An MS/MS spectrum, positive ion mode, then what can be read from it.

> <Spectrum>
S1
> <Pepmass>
314.2101
  146.0614,17 = C9H8NO+ (C9H21NaO lost)
  159.0692,11
  174.0540,12 = C8H9NNaO2+ (C10H20 lost)
  175.0620,83
  176.0662,22
  188.0695,65 = C9H11NNaO2+ (C9H18 lost)
  189.0776,14
  263.1226,11
  312.1992,33
  314.2111,100 = precursor
//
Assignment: Ion formula probably C18H29NNaO2+. RT = 5.2 min

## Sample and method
Organism: Pseudomonas aeruginosa
MS platform: microTOF LC
Strain: PA14
Extract: ethyl acetate/methanol
Genotype: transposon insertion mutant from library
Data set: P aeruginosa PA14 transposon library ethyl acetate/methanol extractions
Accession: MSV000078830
